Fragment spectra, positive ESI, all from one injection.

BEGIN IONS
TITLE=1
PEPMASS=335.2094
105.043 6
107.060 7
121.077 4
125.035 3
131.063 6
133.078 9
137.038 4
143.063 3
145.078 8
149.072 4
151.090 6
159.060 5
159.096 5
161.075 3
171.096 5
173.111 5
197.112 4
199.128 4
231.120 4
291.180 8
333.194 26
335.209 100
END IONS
Fragments with one fitting formula: 107.060 C6H7N2+. RT 3.7 min.

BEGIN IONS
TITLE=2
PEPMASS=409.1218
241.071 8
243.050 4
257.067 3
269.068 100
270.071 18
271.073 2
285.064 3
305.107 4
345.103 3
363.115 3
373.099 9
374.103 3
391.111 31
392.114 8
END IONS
Tentative formulas, best first: C19H19F2N2O6+ (90% of fragment height). Mass differences fit H2O to 391.111. RT 3.8 min.

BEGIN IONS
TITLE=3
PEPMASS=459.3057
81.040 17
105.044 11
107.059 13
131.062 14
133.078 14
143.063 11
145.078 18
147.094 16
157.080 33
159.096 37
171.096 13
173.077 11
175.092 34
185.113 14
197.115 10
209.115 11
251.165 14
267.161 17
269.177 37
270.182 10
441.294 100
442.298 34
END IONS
Mass differences fit H2O to 441.294. RT 3.9 min.

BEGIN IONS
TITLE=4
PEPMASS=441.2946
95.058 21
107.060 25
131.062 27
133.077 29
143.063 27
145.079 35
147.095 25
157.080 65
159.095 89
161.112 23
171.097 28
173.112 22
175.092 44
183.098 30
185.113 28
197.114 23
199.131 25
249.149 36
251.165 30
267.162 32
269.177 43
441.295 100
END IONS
Fragments with one fitting formula: 107.060 C6H7N2+. RT 3.9 min.

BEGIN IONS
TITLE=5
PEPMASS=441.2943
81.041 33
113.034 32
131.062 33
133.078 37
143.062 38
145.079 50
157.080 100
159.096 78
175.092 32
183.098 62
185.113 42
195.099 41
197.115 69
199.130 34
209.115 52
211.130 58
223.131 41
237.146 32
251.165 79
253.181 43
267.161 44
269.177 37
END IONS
Fragments with one fitting formula: 113.034 C4H5N2O2+. RT 3.9 min.

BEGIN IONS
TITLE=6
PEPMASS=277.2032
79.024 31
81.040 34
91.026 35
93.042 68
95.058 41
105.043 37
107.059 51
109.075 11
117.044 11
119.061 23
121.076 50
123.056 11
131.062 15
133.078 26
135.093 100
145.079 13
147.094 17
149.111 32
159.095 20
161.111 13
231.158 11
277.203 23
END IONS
Fragments with one fitting formula: 121.076 C7H9N2+, 119.061 C7H7N2+, 117.044 C7H5N2+. RT 3.9 min.

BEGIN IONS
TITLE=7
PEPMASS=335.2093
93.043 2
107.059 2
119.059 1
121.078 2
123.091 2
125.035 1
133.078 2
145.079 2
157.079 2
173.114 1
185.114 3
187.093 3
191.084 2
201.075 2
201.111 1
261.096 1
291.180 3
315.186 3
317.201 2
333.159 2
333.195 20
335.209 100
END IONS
Fragments with one fitting formula: 125.035 C5H5N2O2+, 123.091 C7H11N2+. RT 3.9 min.

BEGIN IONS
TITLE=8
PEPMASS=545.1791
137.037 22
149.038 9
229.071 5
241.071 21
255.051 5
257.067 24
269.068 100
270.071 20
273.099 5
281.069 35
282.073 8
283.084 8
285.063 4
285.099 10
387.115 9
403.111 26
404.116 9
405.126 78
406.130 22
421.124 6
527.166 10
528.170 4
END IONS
Unassigned. RT 3.9 min.

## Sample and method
Source: Pycnoporellus fulgens
Acquired on: impact HD
Setting: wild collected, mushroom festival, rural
Material: mushroom fruiting body tissue
Extract: methanol
Data set: Mount Pisgah Mushrooms 2019 Samples
Accession: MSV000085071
